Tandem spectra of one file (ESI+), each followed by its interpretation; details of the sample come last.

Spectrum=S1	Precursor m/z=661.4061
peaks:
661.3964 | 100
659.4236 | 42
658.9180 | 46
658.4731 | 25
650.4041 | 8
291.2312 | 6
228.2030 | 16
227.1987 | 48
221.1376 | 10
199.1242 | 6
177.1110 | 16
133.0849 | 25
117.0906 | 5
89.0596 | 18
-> Low-mass fragments fit 89.0596 C4H9O2+. Often a marker: 89.0596 (polyethylene glycol unit); isomers are possible. Observed at 6.2 min.

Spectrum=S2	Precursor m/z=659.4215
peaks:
659.4230 | 50 <precursor>
656.9387 | 9
656.4388 | 14
641.4525 | 8
291.2303 | 8 <C19H31O2+>
247.2043 | 14 <C17H27O+>
228.2035 | 15
227.1999 | 100 <C14H27O2+>
221.1372 | 8 <C10H21O5+>
177.1114 | 18 <C8H17O4+>
133.0843 | 26
121.0642 | 9 <C8H9O+>
89.0594 | 21 <C4H9O2+>
87.0435 | 8 <C4H7O2+>
-> Tentative composition C31H63O14+. Observed at 6.2 min.

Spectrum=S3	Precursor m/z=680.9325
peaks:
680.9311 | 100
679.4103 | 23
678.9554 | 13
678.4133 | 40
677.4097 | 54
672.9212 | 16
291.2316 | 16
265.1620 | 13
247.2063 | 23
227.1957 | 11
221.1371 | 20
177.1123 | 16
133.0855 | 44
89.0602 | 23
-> Low-mass fragments fit 89.0602 C4H9O2+. Often a marker: 89.0602 (polyethylene glycol unit); isomers are possible. Observed at 6.2 min.

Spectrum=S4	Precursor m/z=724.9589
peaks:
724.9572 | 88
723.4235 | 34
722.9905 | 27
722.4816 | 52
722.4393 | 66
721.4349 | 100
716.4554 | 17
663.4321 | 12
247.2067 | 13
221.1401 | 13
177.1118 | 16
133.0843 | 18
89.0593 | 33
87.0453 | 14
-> Low-mass fragments fit 89.0593 C4H9O2+. Often a marker: 89.0593 (polyethylene glycol unit); isomers are possible. Observed at 6.2 min.

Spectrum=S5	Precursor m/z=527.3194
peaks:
527.3182 | 100 <precursor>
525.3004 | 6
524.2946 | 2
407.2015 | 2
382.2545 | 3
381.2624 | 9
357.1891 | 8
291.2315 | 3 <C19H31O2+>
247.2050 | 4 <C17H27O+>
232.1324 | 2
227.2016 | 4
211.1311 | 9 <C10H20NaO3+>
177.1077 | 2
133.0855 | 5 <C6H13O3+>
-> Likely Rha-C10-C10, CCCCCCCC(CC(=O)O)OC(=O)CC(CCCCCCC)OC1OC(C)C(O)C(O)C1O or a close isomer (C26H48O9, [M+Na]+). Observed at 6.3 min.
Structure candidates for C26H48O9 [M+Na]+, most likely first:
Rha-C10-C10, CCCCCCCC(CC(=O)O)OC(=O)CC(CCCCCCC)OC1OC(C)C(O)C(O)C1O 0.43
CC1OC(OCCCCCCCCCC(=O)OCCCCCCCCCC(=O)O)C(O)C(O)C1O 0.05
CCCCCCCCC(OC(=O)CC(CCCCCCC)OC1OC(C)C(O)C(O)C1O)C(=O)O 0.04
not listed 0.48

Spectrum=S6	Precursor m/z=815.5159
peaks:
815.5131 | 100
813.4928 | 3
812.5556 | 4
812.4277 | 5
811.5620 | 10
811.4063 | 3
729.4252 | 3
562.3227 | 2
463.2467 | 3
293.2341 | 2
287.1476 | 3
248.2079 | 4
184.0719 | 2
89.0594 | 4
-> Tentative composition C41H76NaO14+. Another ion of the same compound would help confirm this. Observed at 6.3 min.

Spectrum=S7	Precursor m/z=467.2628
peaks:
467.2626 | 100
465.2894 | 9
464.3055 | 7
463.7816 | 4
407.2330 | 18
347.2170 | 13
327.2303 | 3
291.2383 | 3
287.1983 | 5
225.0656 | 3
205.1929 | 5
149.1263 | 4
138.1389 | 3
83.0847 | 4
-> Tentative composition C23H40NaO8+. A better scan would help confirm this. Observed at 6.3 min.

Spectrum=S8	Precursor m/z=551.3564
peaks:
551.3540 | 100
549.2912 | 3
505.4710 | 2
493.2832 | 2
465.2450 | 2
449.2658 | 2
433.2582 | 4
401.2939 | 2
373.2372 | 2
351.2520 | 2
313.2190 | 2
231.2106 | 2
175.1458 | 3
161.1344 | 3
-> Tentative composition C31H51O8+. A better scan would help confirm this. Observed at 6.4 min.

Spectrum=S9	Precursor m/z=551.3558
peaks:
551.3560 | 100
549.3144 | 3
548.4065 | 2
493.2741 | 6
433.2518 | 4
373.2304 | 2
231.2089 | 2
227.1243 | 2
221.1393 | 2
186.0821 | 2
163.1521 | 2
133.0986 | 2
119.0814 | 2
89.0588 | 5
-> Tentative composition C31H51O8+. A better scan would help confirm this. Observed at 6.4 min.

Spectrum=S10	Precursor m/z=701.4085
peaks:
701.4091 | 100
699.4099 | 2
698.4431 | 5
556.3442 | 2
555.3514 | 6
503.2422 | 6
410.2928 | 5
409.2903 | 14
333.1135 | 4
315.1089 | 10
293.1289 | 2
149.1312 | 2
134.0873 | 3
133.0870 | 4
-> Tentative composition C34H62NaO13+. A better scan would help confirm this. Observed at 6.5 min.

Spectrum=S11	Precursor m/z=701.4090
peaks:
701.4078 | 100 <precursor>
698.4199 | 2
698.3751 | 2
697.9120 | 3
641.3918 | 2 <C34H57O11+ loss of H5NaO2>
555.3424 | 5
503.2454 | 3
410.2897 | 2
409.2939 | 10
387.3098 | 2 <C22H43O5+>
315.1050 | 10
211.1295 | 3 <C10H20NaO3+>
133.0816 | 1
89.0609 | 2
-> Tentative composition C34H62NaO13+. Likely class: Fatty Acyls. Observed at 6.5 min.
Structure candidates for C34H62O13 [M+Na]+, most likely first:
CCCCCCCCC(CC(=O)O)OC(=O)CC(CCCCCCCC)OC1OC(C)C(O)C(O)C1OC1OC(C)C(O)C(O)C1O 0.14
CCCCCCCCCC(CC(=O)O)OC(=O)CC(CCCCCCC)OC1OC(C)C(O)C(O)C1OC1OC(C)C(O)C(O)C1O 0.08
CCCCCCCC(C)(CC(=O)O)OC(=O)CC(C)(CCCCCCC)OC1OC(C)C(O)C(O)C1OC1OC(C)C(O)C(O)C1O 0.08
CCCCCCCCCC(CC(=O)O)OC(=O)CC(CCCCCCC)OC1OC(C)C(O)C(OC2OC(C)C(O)C(O)C2O)C1O 0.05
CCCCCCCC(CC(=O)OCC)OC(=O)CC(CCCCCCC)OC1OC(C)C(O)C(O)C1OC1OC(C)C(O)C(O)C1O (in silico) 0.03
not listed 0.62

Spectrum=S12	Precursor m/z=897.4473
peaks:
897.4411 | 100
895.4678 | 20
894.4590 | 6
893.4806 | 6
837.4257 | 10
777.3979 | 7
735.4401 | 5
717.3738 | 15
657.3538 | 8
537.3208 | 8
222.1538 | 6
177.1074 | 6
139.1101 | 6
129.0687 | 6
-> Tentative composition C43H70NaO18+. A better scan would help confirm this. Observed at 6.5 min.

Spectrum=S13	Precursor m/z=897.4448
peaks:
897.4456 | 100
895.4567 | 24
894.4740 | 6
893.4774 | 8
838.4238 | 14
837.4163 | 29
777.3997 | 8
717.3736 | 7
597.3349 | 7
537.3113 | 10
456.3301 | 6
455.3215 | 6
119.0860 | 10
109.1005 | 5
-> Tentative composition C43H70NaO18+. A better scan would help confirm this. Observed at 6.5 min.

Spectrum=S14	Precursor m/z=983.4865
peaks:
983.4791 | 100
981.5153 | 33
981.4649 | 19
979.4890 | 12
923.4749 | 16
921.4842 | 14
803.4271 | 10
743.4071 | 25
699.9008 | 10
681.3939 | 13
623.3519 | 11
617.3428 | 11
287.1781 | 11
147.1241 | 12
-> Tentative composition C47H76NaO20+. A better scan would help confirm this. Observed at 6.5 min.

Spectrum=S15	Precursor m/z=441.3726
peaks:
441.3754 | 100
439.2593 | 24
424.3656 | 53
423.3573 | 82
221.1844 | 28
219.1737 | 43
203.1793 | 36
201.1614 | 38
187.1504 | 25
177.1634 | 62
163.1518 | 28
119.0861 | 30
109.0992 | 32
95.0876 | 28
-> Low-mass fragments fit 119.0861 C9H11+. Observed at 6.5 min.

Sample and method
Sample origin: Homo sapiens
Acquired on: maXis impact HD
Extract: 90% ethanol-water
Method: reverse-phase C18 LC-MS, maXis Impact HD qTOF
Material: stool (fecal swab)
Data set: American Gut Phase 1 - Metabolomics
MassIVE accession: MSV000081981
